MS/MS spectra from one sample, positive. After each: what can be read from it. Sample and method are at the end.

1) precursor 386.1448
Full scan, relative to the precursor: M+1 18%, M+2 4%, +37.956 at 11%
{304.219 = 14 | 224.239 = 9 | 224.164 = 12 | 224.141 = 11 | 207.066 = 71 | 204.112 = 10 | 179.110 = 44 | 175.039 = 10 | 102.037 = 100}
The ion is C17H24NO9+. A better scan would help confirm this. Much of the strong signal is not assigned to this ion. Elutes at 5.4 min. CE 30.

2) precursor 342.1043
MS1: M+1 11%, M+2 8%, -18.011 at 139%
{180.051 = 41 C6H14NOS2+ | 162.041 = 13 C6H12NS2+ | 145.050 = 8 C6H9O4+ | 132.048 = 100 C5H10NOS+ | 127.039 = 7 C6H7O3+ | 114.037 = 23 C5H8NS+ | 100.076 = 7 C5H10NO+ | 97.029 = 8 C5H5O2+ | 87.026 = 32 C4H7S+ | 85.029 = 28 C4H5O2+ | 82.065 = 23 C5H8N+ | 80.050 = 9 C5H6N+ | 71.990 = 5 C2H2NS+ | 55.055 = 7 C4H7+}
Tentatively 4-(methylthio)butyldesulfoglucosinolate, CSCCCCC(=NO)SC1OC(CO)C(O)C(O)C1O (C12H23NO6S2, [M+H]+). Likely class: Organooxygen compounds. Elutes at 5.7 min. CE 30.
Candidates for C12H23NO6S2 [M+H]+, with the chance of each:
  4-(methylthio)butyldesulfoglucosinolate, CSCCCCC(=NO)SC1OC(CO)C(O)C(O)C1O, p=0.67
  not listed, p=0.33

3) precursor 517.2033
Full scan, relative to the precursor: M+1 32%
{469.158 = 5 | 338.124 = 15 C16H20NO7+ | 307.105 = 29 C15H17NO6+• | 306.098 = 6 C15H16NO6+ | 292.118 = 4 | 274.107 = 3 | 242.081 = 3 | 174.055 = 5 C10H8NO2+ | 160.076 = 14 C10H10NO+ | 158.060 = 4 C10H8NO+ | 146.060 = 9 C9H8NO+ | 132.044 = 3 | 130.065 = 100 C9H8N+ | 85.029 = 8 C4H5O2+}
Tentatively O=C(O)Cc1cn(C2OC(CO)C(O)C(O)C2OC2OC(CO)C(O)C(O)C2O)c2ccccc12 or a related isomer (C22H29NO12, [M+NH4]+). Elutes at 5.6 min. CE 30.

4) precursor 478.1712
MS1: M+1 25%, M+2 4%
{138.091 = 56 C8H12NO+ | 121.065 = 100 C8H9O+}
Best ion formula, uncertain: C23H28NO10+. Elutes at 5.4 min. CE 30.

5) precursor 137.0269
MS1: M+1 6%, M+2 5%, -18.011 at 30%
{125.100 = 4 | 122.073 = 50 | 122.037 = 4 | 119.086 = 9 | 119.016 = 32 C4H7O2S+ (loss of H2O) | 109.101 = 27 | 81.070 = 4 | 73.029 = 83 C3H5O2+ (loss of CH4OS) | 67.054 = 18 | 65.006 = 43 CH5OS+ (loss of C3H4O2) | 63.883 = 4 | 55.018 = 100 C3H3O+ (loss of CH6O2S)}
[M+H]+ of C4H8O3S, probably 3-methylsulfinylpropanoic acid, C[S+]([O-])CCC(=O)O. Likely class: Sulfoxides. Elutes at 5.7 min. CE 30.
Candidates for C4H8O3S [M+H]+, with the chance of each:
  3-methylsulfinylpropanoic acid, C[S+]([O-])CCC(=O)O, p=0.71
  not listed, p=0.29

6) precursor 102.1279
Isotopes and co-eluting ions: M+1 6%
{102.128 = 100 C6H16N+ (precursor) | 88.039 = 1 | 85.028 = 2 | 84.081 = 4 | 84.044 = 1 | 74.097 = 19 C4H12N+ (loss of C2H4) | 74.060 = 2 | 74.024 = 1 | 72.081 = 3 C4H10N+ (loss of C2H6) | 60.045 = 3 | 59.073 = 2 | 58.065 = 10 C3H8N+ (loss of C3H8) | 56.050 = 3 | 54.034 = 2}
Tentatively Triethylamine, CCN(CC)CC (C6H15N, [M+H]+). Likely class: Organonitrogen compounds. Elutes at 5.7 min. CE 30.
Candidates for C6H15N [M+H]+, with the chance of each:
  Triethylamine, CCN(CC)CC, p=0.52
  not listed, p=0.48

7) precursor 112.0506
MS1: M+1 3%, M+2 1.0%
{112.051 = 100 C4H6N3O+ (precursor) | 95.024 = 12 C4H3N2O+ (loss of NH3) | 94.040 = 1 C4H4N3+ (loss of H2O) | 70.065 = 2 | 69.045 = 5 C3H5N2+ (loss of HNCO)}
[M+H]+ of C4H5N3O, probably Cytosine, N=c1ccnc(O)[nH]1. Likely class: Diazines. Elutes at 5.8 min. CE 30.
Candidates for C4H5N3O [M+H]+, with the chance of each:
  Cytosine, N=c1ccnc(O)[nH]1, p=0.88
  not listed, p=0.12

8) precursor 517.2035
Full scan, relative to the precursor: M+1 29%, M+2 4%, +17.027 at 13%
{469.158 = 6 | 338.124 = 19 C16H20NO7+ | 307.105 = 33 C15H17NO6+• | 306.097 = 8 C15H16NO6+ | 292.117 = 4 | 274.107 = 3 | 260.092 = 4 | 242.081 = 4 | 174.055 = 6 C10H8NO2+ | 160.076 = 13 C10H10NO+ | 158.060 = 4 | 146.060 = 8 C9H8NO+ | 130.065 = 100 C9H8N+ | 85.028 = 8 C4H5O2+}
Tentatively O=C(O)Cc1cn(C2OC(CO)C(O)C(O)C2OC2OC(CO)C(O)C(O)C2O)c2ccccc12 or a related isomer (C22H29NO12, [M+NH4]+). Elutes at 5.7 min. CE 30.

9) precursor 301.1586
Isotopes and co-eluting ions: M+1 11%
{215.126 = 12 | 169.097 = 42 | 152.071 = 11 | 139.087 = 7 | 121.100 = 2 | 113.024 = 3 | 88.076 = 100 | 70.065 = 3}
Tentative formulas, best first: C14H25N2O3S+, score 0.65. If right, neutral C14H24N2O3S, [M+H]+. Assuming C14H25N2O3S+: peaks explained: 169.097 C8H13N2O2+, 152.071 C8H10NO2+, 139.087 C7H11N2O+, 88.076 C4H10NO+. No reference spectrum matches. Elutes at 5.6 min. CE 30.

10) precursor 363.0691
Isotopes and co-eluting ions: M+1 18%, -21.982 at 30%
{363.067 = 19 C15H16NaO9+ (precursor) | 247.058 = 4 C11H12NaO5+ | 229.047 = 63 C11H10NaO4+ | 207.065 = 46 C11H11O4+ | 201.056 = 100 | 175.039 = 26 C10H7O3+ | 160.076 = 5 | 157.011 = 49 C4H6NaO5+ | 147.044 = 5 C9H7O2+ | 137.058 = 4 | 119.049 = 3 | 88.076 = 3}
The ion is C15H16NaO9+. Likely class: Cinnamic acids and derivatives. Elutes at 5.6 min. CE 30.

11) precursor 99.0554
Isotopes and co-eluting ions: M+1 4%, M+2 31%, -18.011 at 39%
{99.055 = 8 C4H7N2O+ (precursor) | 81.045 = 100 C4H5N2+ (loss of H2O)}
[M+H]+ of C4H6N2O, probably 1H-imidazol-5-ylmethanol, OCc1cnc[nH]1. Likely class: Azoles. A better scan would help confirm this. Elutes at 5.4 min. CE 30.
Candidates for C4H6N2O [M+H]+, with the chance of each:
  1H-imidazol-5-ylmethanol, OCc1cnc[nH]1, p=0.71
  2H-imidazol-2-ylmethanol, OCC1N=CC=N1, p=0.05
  4H-pyrazol-3-ylmethanol, OCC1=NN=CC1, p=0.04
  not listed, p=0.20

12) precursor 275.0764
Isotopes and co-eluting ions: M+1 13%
{127.039 = 2 | 113.023 = 100 C5H5O3+ | 97.029 = 2 | 88.076 = 3 | 85.029 = 9 C4H5O2+}
Tentatively Erigeroside, O=c1ccocc1OC1OC(CO)C(O)C(O)C1O or a related isomer (C11H14O8, [M+H]+). Likely class: Organooxygen compounds. Elutes at 5.5 min. CE 30.
Candidates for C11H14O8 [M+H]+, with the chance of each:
  Erigeroside, O=c1ccocc1OC1OC(CO)C(O)C(O)C1O, p=0.54
  not listed, p=0.46

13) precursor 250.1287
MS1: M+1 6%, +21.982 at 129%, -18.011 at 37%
{250.129 = 29 C10H20NO6+ (precursor) | 232.118 = 100 C10H18NO5+ (loss of H2O) | 214.108 = 4 | 100.076 = 13 C5H10NO+ | 88.076 = 2}
Ion C10H20NO6+, likely [M+H]+ of C10H19NO6; structure open. A better scan would help confirm this. Elutes at 5.8 min. CE 30.
Candidates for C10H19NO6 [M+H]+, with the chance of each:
  O=C(O)CCCCNCC1(O)OCC(O)C1O, p=0.20
  O=C(O)CCCCNCC(=O)C(O)C(O)CO (in silico), p=0.07
  not listed, p=0.73

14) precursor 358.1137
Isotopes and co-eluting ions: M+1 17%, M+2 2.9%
{207.065 = 100 C11H11O4+ | 175.039 = 32 C10H7O3+ | 147.044 = 6 C9H7O2+ | 119.049 = 4 C8H7O+}
Tentatively Sinapoyl malate, COc1cc(C=CC(=O)OC(CC(=O)O)C(=O)O)cc(OC)c1O (C15H16O9, [M+NH4]+). Likely class: Cinnamic acids and derivatives. Elutes at 5.7 min. CE 30.
Candidates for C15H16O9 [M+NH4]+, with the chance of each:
  Sinapoyl malate, COc1cc(C=CC(=O)OC(CC(=O)O)C(=O)O)cc(OC)c1O, p=0.55
  not listed, p=0.45

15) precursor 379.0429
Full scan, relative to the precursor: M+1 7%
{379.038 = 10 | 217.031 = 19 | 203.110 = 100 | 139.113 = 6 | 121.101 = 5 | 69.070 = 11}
The ion is C15H16KO9+. This ion alone may not settle the call. Much of the strong signal is not assigned to this ion. Elutes at 5.7 min. CE 30.

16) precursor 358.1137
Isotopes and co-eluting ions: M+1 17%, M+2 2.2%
{207.065 = 100 C11H11O4+ | 175.039 = 34 C10H7O3+ | 147.044 = 6 C9H7O2+ | 119.049 = 4 C8H7O+}
Tentatively Sinapoyl malate, COc1cc(C=CC(=O)OC(CC(=O)O)C(=O)O)cc(OC)c1O (C15H16O9, [M+NH4]+). Likely class: Cinnamic acids and derivatives. Elutes at 5.8 min. CE 30.
Candidates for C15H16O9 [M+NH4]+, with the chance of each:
  Sinapoyl malate, COc1cc(C=CC(=O)OC(CC(=O)O)C(=O)O)cc(OC)c1O, p=0.55
  not listed, p=0.45

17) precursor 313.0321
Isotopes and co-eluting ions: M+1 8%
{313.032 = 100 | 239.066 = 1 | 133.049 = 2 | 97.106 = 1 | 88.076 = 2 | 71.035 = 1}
The ion is C11H14KO8+. This ion alone may not settle the call. Elutes at 5.6 min. CE 30.

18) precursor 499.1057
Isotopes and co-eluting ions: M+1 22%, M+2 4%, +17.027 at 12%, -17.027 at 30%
{240.069 = 32 C11H14NO3S+ | 118.032 = 100 C4H8NOS+ | 85.028 = 4}
Tentatively Glucomalcomiin, O=C(OCCCC(=NOS(=O)(=O)O)SC1OC(CO)C(O)C(O)C1O)c1ccccc1 (C17H23NO11S2, [M+NH4]+). Elutes at 5.4 min. CE 30.
Candidates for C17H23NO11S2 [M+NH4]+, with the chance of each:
  Glucomalcomiin, O=C(OCCCC(=NOS(=O)(=O)O)SC1OC(CO)C(O)C(O)C1O)c1ccccc1, p=0.64
  O=C(OCCCC(SC1OC(CO)C(O)C(O)C1O)=[N+]([O-])S(=O)(=O)O)c1ccccc1, p=0.05
  2-Benzoyloxy-1-methylethyl glucosinolate, CC(COC(=O)c1ccccc1)C(=NOS(=O)(=O)O)SC1OC(CO)C(O)C(O)C1O, p=0.04
  O=C(OCCCC(=NOS(=O)(=O)O)SC1OC(O)C(O)C(O)C1CO)c1ccccc1, p=0.04
  not listed, p=0.23

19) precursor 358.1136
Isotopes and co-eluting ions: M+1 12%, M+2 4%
{207.065 = 100 C11H11O4+ | 175.039 = 32 C10H7O3+ | 147.044 = 6 C9H7O2+ | 119.049 = 4}
Tentatively Sinapoyl malate, COc1cc(C=CC(=O)OC(CC(=O)O)C(=O)O)cc(OC)c1O (C15H16O9, [M+NH4]+). Likely class: Cinnamic acids and derivatives. Elutes at 5.6 min. CE 30.
Candidates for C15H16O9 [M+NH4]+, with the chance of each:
  Sinapoyl malate, COc1cc(C=CC(=O)OC(CC(=O)O)C(=O)O)cc(OC)c1O, p=0.55
  not listed, p=0.45

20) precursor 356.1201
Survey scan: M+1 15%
{194.067 = 37 C7H16NOS2+ | 176.056 = 10 C7H14NS2+ | 146.064 = 17 C6H12NOS+ | 145.050 = 5 C6H9O4+ | 127.039 = 5 C6H7O3+ | 113.042 = 6 C6H9S+ | 97.029 = 5 C5H5O2+ | 96.081 = 100 C6H10N+ | 85.029 = 19 C4H5O2+ | 80.983 = 9 | 79.054 = 10 C6H7+ | 69.070 = 21 C5H9+ | 61.011 = 3 | 55.055 = 4 C4H7+}
[M+H]+ of C13H25NO6S2, probably 5-Methylthiopentyldesulfoglucosinolate, CSCCCCCC(=NO)SC1OC(CO)C(O)C(O)C1O. Likely class: Organooxygen compounds. Elutes at 5.5 min. CE 30.
Candidates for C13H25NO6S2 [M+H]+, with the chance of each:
  5-Methylthiopentyldesulfoglucosinolate, CSCCCCCC(=NO)SC1OC(CO)C(O)C(O)C1O, p=0.70
  C[S+]([O-])CCCCCC(=N)SC1OC(CO)C(O)C(O)C1O, p=0.04
  not listed, p=0.26

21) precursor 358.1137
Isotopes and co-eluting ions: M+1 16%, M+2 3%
{207.065 = 100 C11H11O4+ | 175.039 = 33 C10H7O3+ | 147.044 = 6 C9H7O2+ | 119.049 = 4 C8H7O+}
Tentatively Sinapoyl malate, COc1cc(C=CC(=O)OC(CC(=O)O)C(=O)O)cc(OC)c1O (C15H16O9, [M+NH4]+). Likely class: Cinnamic acids and derivatives. Elutes at 5.7 min. CE 30.
Candidates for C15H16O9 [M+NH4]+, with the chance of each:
  Sinapoyl malate, COc1cc(C=CC(=O)OC(CC(=O)O)C(=O)O)cc(OC)c1O, p=0.55
  not listed, p=0.45

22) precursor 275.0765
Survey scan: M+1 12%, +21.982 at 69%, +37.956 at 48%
{145.050 = 3 | 113.023 = 100 C5H5O3+ | 88.076 = 2 | 85.028 = 8 C4H5O2+}
Tentatively Erigeroside, O=c1ccocc1OC1OC(CO)C(O)C(O)C1O or a related isomer (C11H14O8, [M+H]+). Likely class: Organooxygen compounds. Elutes at 5.6 min. CE 30.
Candidates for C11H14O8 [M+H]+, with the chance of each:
  Erigeroside, O=c1ccocc1OC1OC(CO)C(O)C(O)C1O, p=0.54
  not listed, p=0.46

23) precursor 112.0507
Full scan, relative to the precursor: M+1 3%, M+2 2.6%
{112.051 = 100 C4H6N3O+ (precursor) | 95.024 = 13 C4H3N2O+ (loss of NH3) | 94.040 = 2 C4H4N3+ (loss of H2O) | 70.065 = 8 | 69.045 = 5 C3H5N2+ (loss of HNCO)}
[M+H]+ of C4H5N3O, probably Cytosine, N=c1ccnc(O)[nH]1. Likely class: Diazines. Elutes at 5.6 min. CE 30.
Candidates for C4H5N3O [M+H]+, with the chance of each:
  Cytosine, N=c1ccnc(O)[nH]1, p=0.82
  not listed, p=0.18

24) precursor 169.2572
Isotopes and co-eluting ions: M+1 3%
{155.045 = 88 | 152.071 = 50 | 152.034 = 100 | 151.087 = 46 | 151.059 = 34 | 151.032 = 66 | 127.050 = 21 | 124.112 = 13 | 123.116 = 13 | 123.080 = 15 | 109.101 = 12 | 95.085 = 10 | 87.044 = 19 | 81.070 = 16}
Formula: undetermined. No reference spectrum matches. Elutes at 5.4 min. CE 30.

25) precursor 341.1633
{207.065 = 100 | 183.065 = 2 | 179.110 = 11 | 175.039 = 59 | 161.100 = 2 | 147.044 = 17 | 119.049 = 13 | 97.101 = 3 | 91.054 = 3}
Tentative formulas, best first: C16H26N2O4P+, score 0.12. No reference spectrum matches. The spectrum may be mixed. Elutes at 5.5 min. CE 30.

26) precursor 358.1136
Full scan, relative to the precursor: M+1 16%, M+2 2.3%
{207.065 = 100 C11H11O4+ | 175.039 = 31 C10H7O3+ | 147.044 = 7 C9H7O2+ | 119.049 = 4}
Tentatively Sinapoyl malate, COc1cc(C=CC(=O)OC(CC(=O)O)C(=O)O)cc(OC)c1O (C15H16O9, [M+NH4]+). Likely class: Cinnamic acids and derivatives. Elutes at 5.5 min. CE 30.
Candidates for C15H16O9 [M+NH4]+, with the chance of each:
  Sinapoyl malate, COc1cc(C=CC(=O)OC(CC(=O)O)C(=O)O)cc(OC)c1O, p=0.55
  not listed, p=0.45

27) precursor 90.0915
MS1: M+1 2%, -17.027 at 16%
{90.091 = 54 C4H12NO+ (precursor) | 72.081 = 100 C4H10N+ (loss of H2O) | 70.065 = 7}
[M+H]+ of C4H11NO, probably Dimethylethanolamine, CN(C)CCO. Likely class: Organonitrogen compounds. Elutes at 5.5 min. CE 30.
Candidates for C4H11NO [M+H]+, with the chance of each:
  Dimethylethanolamine, CN(C)CCO, p=0.77
  not listed, p=0.23

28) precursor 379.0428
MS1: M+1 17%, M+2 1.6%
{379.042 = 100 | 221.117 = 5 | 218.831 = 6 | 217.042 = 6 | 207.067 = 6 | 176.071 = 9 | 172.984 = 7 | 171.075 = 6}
The ion is C15H16KO9+. This ion alone may not settle the call. Elutes at 5.4 min. CE 30.

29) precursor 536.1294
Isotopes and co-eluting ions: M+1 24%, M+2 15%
{374.075 = 4 | 212.023 = 3 | 194.012 = 3 | 178.036 = 5 | 145.050 = 7 C6H9O4+ | 132.048 = 100 C5H10NOS+ | 130.069 = 19 C6H12NS+ | 128.053 = 14 C6H10NS+ | 127.039 = 6 C6H7O3+ | 97.029 = 5 C5H5O2+ | 87.026 = 9 C4H7S+ | 85.028 = 18 C4H5O2+ | 82.065 = 7 C5H8N+ | 71.990 = 5 C2H2NS+}
Ion C18H34NO11S3+, likely [M+H]+ of C18H33NO11S3; structure open. Likely class: Organooxygen compounds. Elutes at 5.8 min. CE 30.

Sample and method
Sample origin: Arabidopsis thaliana
Acquired on: Thermo Q Exactive HF hybrid Orbitrap
Method: HILIC amide, positive mode
Material: plant tissue
Project: Arabidopsis Nit1 knockout metabolomics
Accession: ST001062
